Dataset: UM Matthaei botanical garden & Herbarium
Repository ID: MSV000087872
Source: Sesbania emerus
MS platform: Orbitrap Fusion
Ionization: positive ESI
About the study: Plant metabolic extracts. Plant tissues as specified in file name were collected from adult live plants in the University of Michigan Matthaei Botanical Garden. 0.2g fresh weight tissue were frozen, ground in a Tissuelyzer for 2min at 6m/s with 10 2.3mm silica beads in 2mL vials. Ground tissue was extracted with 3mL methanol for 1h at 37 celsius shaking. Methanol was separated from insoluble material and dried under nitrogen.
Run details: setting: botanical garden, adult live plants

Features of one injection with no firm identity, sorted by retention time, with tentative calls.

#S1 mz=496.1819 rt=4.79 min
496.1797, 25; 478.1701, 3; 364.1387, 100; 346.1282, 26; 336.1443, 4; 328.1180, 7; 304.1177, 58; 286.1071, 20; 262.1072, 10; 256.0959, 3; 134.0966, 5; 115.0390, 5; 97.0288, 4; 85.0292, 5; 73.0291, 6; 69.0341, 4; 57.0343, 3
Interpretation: C23H30NO11+; most likely C23H29NO11 as [M+H]+. No structure assigned.
Fragment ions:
73.0291 C3H5O2+
85.0292 C4H5O2+
97.0288 C5H5O2+
115.0390 C5H7O3+
134.0966 C9H12N+
262.1072 C14H16NO4+
286.1071 C16H16NO4+
304.1177 C16H18NO5+
328.1180 C18H18NO5+
336.1443 C17H22NO6+
346.1282 C18H20NO6+
364.1387 C18H22NO7+
496.1797 C23H30NO11+ precursor

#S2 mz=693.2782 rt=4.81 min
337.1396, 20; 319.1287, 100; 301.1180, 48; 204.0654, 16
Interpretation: Best ion formula, uncertain: C35H41N4O11+.
Fragment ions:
204.0654 C11H10NO3+
301.1180 C16H17N2O4+
319.1287 C16H19N2O5+
337.1396 C16H21N2O6+

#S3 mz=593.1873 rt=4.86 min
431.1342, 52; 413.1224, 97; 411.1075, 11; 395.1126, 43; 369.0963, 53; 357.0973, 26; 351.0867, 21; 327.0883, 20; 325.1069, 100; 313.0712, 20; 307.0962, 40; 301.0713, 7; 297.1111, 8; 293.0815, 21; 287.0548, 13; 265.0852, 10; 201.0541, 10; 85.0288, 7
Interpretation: C28H33O14+; most likely C28H32O14 as [M+H]+. No structure assigned.
Structure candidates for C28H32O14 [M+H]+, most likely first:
18% COc1cc(-c2cc(=O)c3c(O)c(C4CC(O)C(O)C(C)O4)c(OC4OC(CO)C(O)C(O)C4O)cc3o2)ccc1O
5% Torosaflavone B 3'-O-glucopyranoside, COc1ccc(-c2cc(=O)c3c(O)c(C4CC(O)C(O)C(C)O4)c(O)cc3o2)cc1OC1OC(CO)C(O)C(O)C1O
77% none of these
Fragment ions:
85.0288 C4H5O2+
201.0541 C12H9O3+
265.0852 C17H13O3+
287.0548 C15H11O6+
293.0815 C18H13O4+
297.1111 C18H17O4+
301.0713 C16H13O6+
307.0962 C19H15O4+
313.0712 C17H13O6+
325.1069 C19H17O5+
351.0867 C20H15O6+
357.0973 C19H17O7+
369.0963 C20H17O7+
395.1126 C22H19O7+
411.1075 C22H19O8+
413.1224 C22H21O8+
431.1342 C22H23O9+

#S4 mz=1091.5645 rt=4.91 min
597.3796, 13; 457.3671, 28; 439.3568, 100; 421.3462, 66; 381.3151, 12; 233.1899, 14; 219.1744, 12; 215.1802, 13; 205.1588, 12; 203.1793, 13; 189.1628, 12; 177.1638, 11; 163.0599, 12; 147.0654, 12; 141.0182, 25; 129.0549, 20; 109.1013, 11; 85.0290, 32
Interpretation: [M+H]+ of C53H86O23; a weak lead is CC1OC(OC2C(OC3C(OC4CCC5(C)C(CCC6(C)C5CC=C5C7CC(C)(C)C(OC8OCC(O)C(O)C8O)C(O)C7(C)CCC56C)C4(C)CO)OC(C(=O)O)C(O)C3O)OC(CO)C(O)C2O)C(O)C(O)C1O or something close to it.
Structure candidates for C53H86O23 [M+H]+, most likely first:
15% Kudzusaponin SA3, CC1OC(OC2C(OC3C(OC4CCC5(C)C(CCC6(C)C5CC=C5C7CC(C)(C)C(O)C(OC8OCC(O)C(O)C8O)C7(C)CCC56C)C4(C)CO)OC(C(=O)O)C(O)C3O)OC(CO)C(O)C2O)C(O)C(O)C1O
3% CC1OC(OC2C(OC3C(OC4CCC5(C)C(CCC6(C)C5CC=C5C7CC(C)(C)C(OC8OCC(O)C(O)C8O)C(O)C7(C)CCC56C)C4(C)CO)OC(C(=O)O)C(O)C3O)OC(CO)C(O)C2O)C(O)C(O)C1O
82% none of these
Fragment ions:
85.0290 C4H5O2+
109.1013 C8H13+
129.0549 C6H9O3+
141.0182 C6H5O4+
147.0654 C6H11O4+
163.0599 C6H11O5+
177.1638 C13H21+
203.1793 C15H23+
205.1588 C14H21O+
215.1802 C16H23+
219.1744 C15H23O+
233.1899 C16H25O+
381.3151 C27H41O+
421.3462 C30H45O+
439.3568 C30H47O2+
457.3671 C30H49O3+

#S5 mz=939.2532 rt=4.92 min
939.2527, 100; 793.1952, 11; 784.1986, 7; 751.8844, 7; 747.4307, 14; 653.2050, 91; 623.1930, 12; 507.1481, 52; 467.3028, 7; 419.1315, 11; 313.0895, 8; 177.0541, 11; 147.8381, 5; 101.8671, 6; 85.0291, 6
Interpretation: [M+Na]+ of C43H48O22; a weak lead is COc1cc(C=CC(=O)OC2C(OCC3OC(Oc4c(-c5ccc(O)cc5)oc5cc(O)cc(O)c5c4=O)C(OC4OC(C)C(O)C(O)C4O)C(O)C3O)OC(C)C(O)C2O)ccc1O or something close to it.
Structure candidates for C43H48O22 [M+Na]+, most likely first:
29% COc1cc(C=CC(=O)OC2C(C)OC(OC3C(Oc4c(-c5ccc(O)cc5)oc5cc(O)cc(O)c5c4=O)OC(COC4OC(C)C(O)C(O)C4O)C(O)C3O)C(O)C2O)ccc1O
20% COc1cc(C=CC(=O)OC2C(OCC3OC(Oc4c(-c5ccc(O)cc5)oc5cc(O)cc(O)c5c4=O)C(OC4OC(C)C(O)C(O)C4O)C(O)C3O)OC(C)C(O)C2O)ccc1O
3% COc1cc(C=CC(=O)OC2C(O)C(C)OC(OCC3OC(Oc4c(-c5ccc(O)cc5)oc5cc(O)cc(O)c5c4=O)C(OC4OC(C)C(O)C(O)C4O)C(O)C3O)C2O)ccc1O (in silico)
48% none of these
Fragment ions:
85.0291 C4H5O2+
177.0541 C10H9O3+
313.0895 C12H18NaO8+
419.1315 C19H24NaO9+
793.1952 C37H38NaO18+
939.2527 C43H48NaO22+ precursor

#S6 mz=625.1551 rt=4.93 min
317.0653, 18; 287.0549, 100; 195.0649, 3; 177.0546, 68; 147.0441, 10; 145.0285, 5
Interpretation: [M+H]+ of C31H28O14; a weak lead is COc1cc(C=CC(=O)OCC2OC(Oc3cc(O)c4c(=O)cc(-c5ccc(O)c(O)c5)oc4c3)C(O)C(O)C2O)ccc1O or something close to it.
Fragment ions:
145.0285 C9H5O2+
147.0441 C9H7O2+
177.0546 C10H9O3+
287.0549 C15H11O6+
317.0653 C16H13O7+

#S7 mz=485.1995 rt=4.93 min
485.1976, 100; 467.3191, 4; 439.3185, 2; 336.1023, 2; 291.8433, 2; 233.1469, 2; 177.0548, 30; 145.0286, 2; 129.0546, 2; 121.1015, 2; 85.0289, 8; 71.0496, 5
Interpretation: Formula candidates: C21H34NaO11+, score 0.62; C27H33O6S+, score 0.22. If right, neutral C21H34O11, [M+Na]+. If C21H34NaO11+: assigned ions: 177.0548 C10H9O3+, 145.0286 C9H5O2+, 129.0546 C6H9O3+, 121.1015 C9H13+, 85.0289 C4H5O2+, 71.0496 C4H7O+.

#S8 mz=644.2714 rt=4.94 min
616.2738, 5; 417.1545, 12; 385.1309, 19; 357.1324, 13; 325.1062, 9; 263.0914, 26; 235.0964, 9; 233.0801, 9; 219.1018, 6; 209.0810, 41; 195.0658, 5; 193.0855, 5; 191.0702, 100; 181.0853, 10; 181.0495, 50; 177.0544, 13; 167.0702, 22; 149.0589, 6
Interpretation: C33H42NO12+; most likely C33H38O12 as [M+NH4]+. No structure assigned.
Fragment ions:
149.0589 C9H9O2+
167.0702 C9H11O3+
177.0544 C10H9O3+
181.0495 C9H9O4+
181.0853 C10H13O3+
191.0702 C11H11O3+
193.0855 C11H13O3+
195.0658 C10H11O4+
209.0810 C11H13O4+
219.1018 C13H15O3+
233.0801 C13H13O4+
235.0964 C13H15O4+
263.0914 C14H15O5+
325.1062 C19H17O5+
357.1324 C20H21O6+
417.1545 C22H25O8+
616.2738 C32H42NO11+

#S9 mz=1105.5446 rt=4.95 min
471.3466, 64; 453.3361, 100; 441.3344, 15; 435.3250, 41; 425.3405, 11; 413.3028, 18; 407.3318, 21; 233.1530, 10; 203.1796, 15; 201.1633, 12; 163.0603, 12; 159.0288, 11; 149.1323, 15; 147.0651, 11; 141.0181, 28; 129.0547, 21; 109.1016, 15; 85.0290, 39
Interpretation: [M+H]+ of C53H84O24; a weak lead is CC1OC(OC2C(OC3C(OC4CCC5(C)C(CCC6(C)C5CC=C5C7CC(C)(C(=O)OC8OC(CO)C(O)C(O)C8O)CC(O)C7(C)CCC56C)C4(C)CO)OC(C(=O)O)C(O)C3O)OCC(O)C2O)C(O)C(O)C1O or something close to it.
Fragment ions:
85.0290 C4H5O2+
109.1016 C8H13+
129.0547 C6H9O3+
141.0181 C6H5O4+
147.0651 C6H11O4+
149.1323 C11H17+
159.0288 C6H7O5+
163.0603 C6H11O5+
201.1633 C15H21+
203.1796 C15H23+
233.1530 C15H21O2+
407.3318 C29H43O+
425.3405 C29H45O2+
435.3250 C30H43O2+
453.3361 C30H45O3+
471.3466 C30H47O4+

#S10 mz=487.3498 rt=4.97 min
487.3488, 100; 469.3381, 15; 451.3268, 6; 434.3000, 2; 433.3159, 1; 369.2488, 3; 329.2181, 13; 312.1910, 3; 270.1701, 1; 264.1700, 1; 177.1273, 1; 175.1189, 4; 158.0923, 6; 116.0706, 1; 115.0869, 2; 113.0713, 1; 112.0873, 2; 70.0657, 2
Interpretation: C24H47N4O6+; most likely C24H46N4O6 as [M+H]+. No structure assigned.
Fragment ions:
70.0657 C4H8N+
112.0873 C5H10N3+
113.0713 C5H9N2O+
115.0869 C5H11N2O+
116.0706 C5H10NO2+
158.0923 C6H12N3O2+
175.1189 C6H15N4O2+
177.1273 C12H17O+
264.1700 C14H22N3O2+
270.1701 C14H24NO4+
312.1910 C15H26N3O4+
329.2181 C15H29N4O4+
369.2488 C18H33N4O4+
433.3159 C24H41N4O3+
434.3000 C24H40N3O4+
451.3268 C24H43N4O4+
469.3381 C24H45N4O5+
487.3488 C24H47N4O6+ precursor

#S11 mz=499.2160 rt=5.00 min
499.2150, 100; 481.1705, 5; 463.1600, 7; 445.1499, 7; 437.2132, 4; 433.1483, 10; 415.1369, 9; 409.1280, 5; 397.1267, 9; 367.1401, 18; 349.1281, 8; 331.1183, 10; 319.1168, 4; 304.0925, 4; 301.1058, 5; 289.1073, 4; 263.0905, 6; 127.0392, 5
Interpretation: The ion is C24H35O11+. A better scan would help confirm this.

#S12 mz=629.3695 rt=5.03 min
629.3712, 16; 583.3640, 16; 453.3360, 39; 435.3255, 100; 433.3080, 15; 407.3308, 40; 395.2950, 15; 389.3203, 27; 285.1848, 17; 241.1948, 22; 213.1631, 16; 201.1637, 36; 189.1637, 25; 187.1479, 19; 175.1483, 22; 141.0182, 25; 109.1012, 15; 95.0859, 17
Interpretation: Best ion formula, uncertain: C36H53O9+.
Fragment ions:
95.0859 C7H11+
109.1012 C8H13+
141.0182 C6H5O4+
175.1483 C13H19+
187.1479 C14H19+
189.1637 C14H21+
201.1637 C15H21+
213.1631 C16H21+
241.1948 C18H25+
285.1848 C19H25O2+
389.3203 C29H41+
395.2950 C27H39O2+
407.3308 C29H43O+
435.3255 C30H43O2+
453.3360 C30H45O3+
583.3640 C35H51O7+
629.3712 C36H53O9+ precursor

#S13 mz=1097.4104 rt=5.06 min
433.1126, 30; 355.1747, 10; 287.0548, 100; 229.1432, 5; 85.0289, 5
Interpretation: Best ion formula, uncertain: C56H62N6NaO16+. Another ion of the same compound would help confirm this.
Fragment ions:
85.0289 C4H5O2+

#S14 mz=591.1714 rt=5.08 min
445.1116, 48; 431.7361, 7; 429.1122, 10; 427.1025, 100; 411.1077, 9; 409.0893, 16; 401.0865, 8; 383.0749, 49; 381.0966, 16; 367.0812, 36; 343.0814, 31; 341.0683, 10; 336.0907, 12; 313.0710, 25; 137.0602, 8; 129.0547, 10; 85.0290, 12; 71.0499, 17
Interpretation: C28H31O14+; most likely C28H30O14 as [M+H]+. No structure assigned.
Structure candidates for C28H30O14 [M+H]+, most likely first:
12% COc1cc(-c2cc(=O)c3c(O)c(C4OC(C)C(O)C(=O)C4OC4OC(C)C(O)C(O)C4O)c(O)cc3o2)ccc1O (in silico)
88% none of these
Fragment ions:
71.0499 C4H7O+
85.0290 C4H5O2+
129.0547 C6H9O3+
137.0602 C8H9O2+
313.0710 C17H13O6+
343.0814 C18H15O7+
367.0812 C20H15O7+
381.0966 C21H17O7+
383.0749 C20H15O8+
401.0865 C20H17O9+
411.1077 C22H19O8+
427.1025 C22H19O9+
445.1116 C22H21O10+

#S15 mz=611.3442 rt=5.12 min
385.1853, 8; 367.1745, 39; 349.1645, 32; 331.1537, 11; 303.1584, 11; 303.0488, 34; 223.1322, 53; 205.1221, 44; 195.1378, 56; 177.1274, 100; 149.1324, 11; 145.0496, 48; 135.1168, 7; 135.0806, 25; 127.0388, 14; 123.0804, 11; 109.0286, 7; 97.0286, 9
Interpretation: Formula candidates: C32H51O11+, score 0.21. Fragments with one fitting formula: 149.1324 C11H17+, 145.0496 C6H9O4+, 135.1168 C10H15+, 135.0806 C9H11O+, 127.0388 C6H7O3+, 123.0804 C8H11O+, 109.0286 C6H5O2+, 97.0286 C5H5O2+.

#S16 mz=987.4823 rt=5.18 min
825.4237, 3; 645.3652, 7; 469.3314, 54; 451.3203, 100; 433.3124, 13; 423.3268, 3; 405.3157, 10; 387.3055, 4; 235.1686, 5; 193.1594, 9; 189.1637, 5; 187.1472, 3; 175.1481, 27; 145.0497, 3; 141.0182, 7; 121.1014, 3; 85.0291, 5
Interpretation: C48H75O21+; most likely C48H74O21 as [M+H]+. No structure assigned. A better scan would help confirm this.
Fragment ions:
85.0291 C4H5O2+
141.0182 C6H5O4+
175.1481 C13H19+
189.1637 C14H21+
193.1594 C13H21O+
235.1686 C15H23O2+
405.3157 C29H41O+
451.3203 C30H43O3+
469.3314 C30H45O4+
645.3652 C36H53O10+

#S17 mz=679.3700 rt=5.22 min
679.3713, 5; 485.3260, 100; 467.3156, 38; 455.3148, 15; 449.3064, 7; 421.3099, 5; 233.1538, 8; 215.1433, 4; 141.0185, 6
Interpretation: C36H55O12+; most likely C36H54O12 as [M+H]+. No structure assigned.
Fragment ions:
141.0185 C6H5O4+
215.1433 C15H19O+
233.1538 C15H21O2+
421.3099 C29H41O2+
449.3064 C30H41O3+
455.3148 C29H43O4+
467.3156 C30H43O4+
485.3260 C30H45O5+
679.3713 C36H55O12+ precursor

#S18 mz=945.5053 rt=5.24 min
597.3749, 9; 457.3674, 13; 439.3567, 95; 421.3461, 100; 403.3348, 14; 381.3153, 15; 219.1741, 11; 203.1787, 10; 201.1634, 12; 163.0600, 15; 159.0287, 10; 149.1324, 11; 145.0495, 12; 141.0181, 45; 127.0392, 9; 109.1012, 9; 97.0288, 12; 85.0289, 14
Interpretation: C47H77O19+; most likely C47H76O19 as [M+H]+. No structure assigned.
Structure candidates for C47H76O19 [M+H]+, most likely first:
25% Kudzusaponin SA2, CC1(C)CC2C3=CCC4C5(C)CCC(OC6OC(C(=O)O)C(O)C(O)C6OC6OC(CO)C(O)C(O)C6O)C(C)(CO)C5CCC4(C)C3(C)CCC2(C)C(OC2OCC(O)C(O)C2O)C1O
4% CC1(C)CC2C3=CCC4C5(C)CCC(OC6OC(C(=O)O)C(O)C(O)C6O)C(C)(CO)C5CCC4(C)C3(C)CCC2(C)C(OC2OCC(O)C(OC3OC(CO)C(O)C(O)C3O)C2O)C1O
71% none of these
Fragment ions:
85.0289 C4H5O2+
97.0288 C5H5O2+
109.1012 C8H13+
127.0392 C6H7O3+
141.0181 C6H5O4+
145.0495 C6H9O4+
149.1324 C11H17+
159.0287 C6H7O5+
163.0600 C6H11O5+
201.1634 C15H21+
203.1787 C15H23+
219.1741 C15H23O+
381.3153 C27H41O+
403.3348 C30H43+
421.3461 C30H45O+
439.3567 C30H47O2+
457.3674 C30H49O3+

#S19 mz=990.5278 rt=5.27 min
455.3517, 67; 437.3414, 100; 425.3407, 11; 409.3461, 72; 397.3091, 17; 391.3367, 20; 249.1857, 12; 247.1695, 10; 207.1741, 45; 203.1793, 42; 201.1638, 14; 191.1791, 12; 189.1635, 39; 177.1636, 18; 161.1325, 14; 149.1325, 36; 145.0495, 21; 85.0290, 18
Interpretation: [M+NH4]+ of C48H76O20; a weak lead is CC1(C)CCC2(C(=O)OC3OC(CO)C(O)C(O)C3O)CCC3(C)C(=CCC4C5(C)CCC(OC6OC(C(=O)O)C(O)C(O)C6OC6OC(CO)C(O)C(O)C6O)C(C)(CO)C5CCC43C)C2C1 or something close to it.
Structure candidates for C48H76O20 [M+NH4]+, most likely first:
10% CC1(C)CCC2(C(=O)OC3OC(CO)C(O)C(O)C3O)CCC3(C)C(=CCC4C5(C)CCC(OC6OC(C(=O)O)C(O)C(O)C6OC6OC(CO)C(O)C(O)C6O)C(C)(CO)C5CCC43C)C2C1
3% CC1(C)CCC2(C(=O)OC3OC(CO)C(O)C(O)C3O)CCC3(C)C(=CCC4C5(C)CCC(OC6OC(C(=O)O)C(O)C(OC7OC(CO)C(O)C(O)C7O)C6O)C(C)(CO)C5CCC43C)C2C1
87% none of these
Fragment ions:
85.0290 C4H5O2+
145.0495 C6H9O4+
149.1325 C11H17+
161.1325 C12H17+
177.1636 C13H21+
189.1635 C14H21+
191.1791 C14H23+
201.1638 C15H21+
203.1793 C15H23+
207.1741 C14H23O+
247.1695 C16H23O2+
249.1857 C16H25O2+
391.3367 C29H43+
397.3091 C27H41O2+
409.3461 C29H45O+
425.3407 C29H45O2+
437.3414 C30H45O2+
455.3517 C30H47O3+

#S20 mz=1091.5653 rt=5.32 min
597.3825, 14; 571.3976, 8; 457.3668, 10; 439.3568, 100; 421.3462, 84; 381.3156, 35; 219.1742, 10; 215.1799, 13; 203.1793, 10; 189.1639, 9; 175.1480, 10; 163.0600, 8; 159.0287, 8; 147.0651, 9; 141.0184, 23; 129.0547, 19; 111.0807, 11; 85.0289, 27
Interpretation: [M+H]+ of C53H86O23; a weak lead is CC1OC(OC2C(OC3C(OC4CCC5(C)C(CCC6(C)C5CC=C5C7CC(C)(C)C(OC8OCC(O)C(O)C8O)C(O)C7(C)CCC56C)C4(C)CO)OC(C(=O)O)C(O)C3O)OC(CO)C(O)C2O)C(O)C(O)C1O or something close to it.
Structure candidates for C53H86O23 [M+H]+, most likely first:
15% Kudzusaponin SA3, CC1OC(OC2C(OC3C(OC4CCC5(C)C(CCC6(C)C5CC=C5C7CC(C)(C)C(O)C(OC8OCC(O)C(O)C8O)C7(C)CCC56C)C4(C)CO)OC(C(=O)O)C(O)C3O)OC(CO)C(O)C2O)C(O)C(O)C1O
3% CC1OC(OC2C(OC3C(OC4CCC5(C)C(CCC6(C)C5CC=C5C7CC(C)(C)C(OC8OCC(O)C(O)C8O)C(O)C7(C)CCC56C)C4(C)CO)OC(C(=O)O)C(O)C3O)OC(CO)C(O)C2O)C(O)C(O)C1O
82% none of these
Fragment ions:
85.0289 C4H5O2+
111.0807 C7H11O+
129.0547 C6H9O3+
141.0184 C6H5O4+
147.0651 C6H11O4+
159.0287 C6H7O5+
163.0600 C6H11O5+
175.1480 C13H19+
189.1639 C14H21+
203.1793 C15H23+
215.1799 C16H23+
219.1742 C15H23O+
381.3156 C27H41O+
421.3462 C30H45O+
439.3568 C30H47O2+
457.3668 C30H49O3+

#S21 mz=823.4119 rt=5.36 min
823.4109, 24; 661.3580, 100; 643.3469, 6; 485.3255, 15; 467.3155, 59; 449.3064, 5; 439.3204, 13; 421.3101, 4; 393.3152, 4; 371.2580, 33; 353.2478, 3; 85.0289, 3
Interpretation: C42H63O16+; most likely C42H62O16 as [M+H]+. No structure assigned.
Fragment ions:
371.2580 C24H35O3+
421.3101 C29H41O2+
439.3204 C29H43O3+
449.3064 C30H41O3+
467.3155 C30H43O4+
485.3255 C30H45O5+
643.3469 C36H51O10+
661.3580 C36H53O11+
823.4109 C42H63O16+ precursor

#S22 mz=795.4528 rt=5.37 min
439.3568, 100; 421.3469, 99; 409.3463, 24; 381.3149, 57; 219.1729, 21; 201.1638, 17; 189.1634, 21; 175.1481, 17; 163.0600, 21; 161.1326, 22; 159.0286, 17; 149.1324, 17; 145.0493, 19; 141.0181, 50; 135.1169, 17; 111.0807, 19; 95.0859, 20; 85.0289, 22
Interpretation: C42H67O14+; most likely C42H66O14 as [M+H]+. No structure assigned.
Structure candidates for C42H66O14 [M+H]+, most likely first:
11% CC1(C)CC(=O)C2(C)CCC3(C)C(=CCC4C5(C)CCC(OC6OC(C(=O)O)C(O)C(O)C6OC6OC(CO)C(O)C(O)C6O)C(C)(CO)C5CCC43C)C2C1
89% none of these
Fragment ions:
85.0289 C4H5O2+
95.0859 C7H11+
111.0807 C7H11O+
135.1169 C10H15+
141.0181 C6H5O4+
145.0493 C6H9O4+
149.1324 C11H17+
159.0286 C6H7O5+
161.1326 C12H17+
163.0600 C6H11O5+
175.1481 C13H19+
189.1634 C14H21+
201.1638 C15H21+
381.3149 C27H41O+
409.3463 C29H45O+
421.3469 C30H45O+
439.3568 C30H47O2+

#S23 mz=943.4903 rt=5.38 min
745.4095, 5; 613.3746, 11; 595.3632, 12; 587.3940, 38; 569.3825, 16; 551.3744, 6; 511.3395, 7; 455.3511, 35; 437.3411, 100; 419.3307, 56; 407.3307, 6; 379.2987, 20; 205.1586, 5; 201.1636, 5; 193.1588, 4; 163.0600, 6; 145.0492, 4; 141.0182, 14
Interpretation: [M+H]+ of C47H74O19; a weak lead is CC1(CO)CC(=O)C2(C)CCC3(C)C(=CCC4C5(C)CCC(OC6OC(C(=O)O)C(O)C(O)C6OC6OCC(O)C(O)C6OC6OC(CO)C(O)C(O)C6O)C(C)(CO)C5CCC43C)C2C1 or something close to it.
Fragment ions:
141.0182 C6H5O4+
145.0492 C6H9O4+
163.0600 C6H11O5+
193.1588 C13H21O+
201.1636 C15H21+
205.1586 C14H21O+
379.2987 C27H39O+
407.3307 C29H43O+
419.3307 C30H43O+
437.3411 C30H45O2+
455.3511 C30H47O3+
551.3744 C35H51O5+
569.3825 C35H53O6+
587.3940 C35H55O7+
595.3632 C36H51O7+
613.3746 C36H53O8+

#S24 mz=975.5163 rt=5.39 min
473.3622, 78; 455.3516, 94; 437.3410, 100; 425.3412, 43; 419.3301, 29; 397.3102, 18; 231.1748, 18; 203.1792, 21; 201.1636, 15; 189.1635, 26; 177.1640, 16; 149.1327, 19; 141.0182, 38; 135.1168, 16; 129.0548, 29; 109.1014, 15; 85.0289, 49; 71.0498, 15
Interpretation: [M+H]+ of C48H78O20; a weak lead is CC1OC(OC2C(OC3C(OC4CCC5(C)C(CCC6(C)C5CC=C5C7CC(C)(CO)C(O)C(O)C7(C)CCC56C)C4(C)CO)OC(C(=O)O)C(O)C3O)OC(CO)C(O)C2O)C(O)C(O)C1O or something close to it.
Fragment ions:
71.0498 C4H7O+
85.0289 C4H5O2+
109.1014 C8H13+
129.0548 C6H9O3+
135.1168 C10H15+
141.0182 C6H5O4+
149.1327 C11H17+
177.1640 C13H21+
189.1635 C14H21+
201.1636 C15H21+
203.1792 C15H23+
231.1748 C16H23O+
397.3102 C27H41O2+
419.3301 C30H43O+
425.3412 C29H45O2+
437.3410 C30H45O2+
455.3516 C30H47O3+
473.3622 C30H49O4+

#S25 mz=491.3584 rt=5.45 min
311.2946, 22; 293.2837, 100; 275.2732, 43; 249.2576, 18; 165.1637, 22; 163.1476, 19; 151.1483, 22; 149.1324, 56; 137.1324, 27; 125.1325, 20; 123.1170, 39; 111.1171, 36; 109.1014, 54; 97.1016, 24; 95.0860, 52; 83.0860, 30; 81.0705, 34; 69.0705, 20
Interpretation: Formula candidates: C26H51O8+, score 0.58; C27H47N4O4+, score 0.17. If right, neutral C26H50O8, [M+H]+. If C26H51O8+: assigned ions: 311.2946 C20H39O2+, 293.2837 C20H37O+, 249.2576 C18H33+, 165.1637 C12H21+, 163.1476 C12H19+, 151.1483 C11H19+, 149.1324 C11H17+, 137.1324 C10H17+, 125.1325 C9H17+, 123.1170 C9H15+, 111.1171 C8H15+, 109.1014 C8H13+, 97.1016 C7H13+, 95.0860 C7H11+, 83.0860 C6H11+, 81.0705 C6H9+, 69.0705 C5H9+. Mass differences fit C6H12O6 to 311.2946.
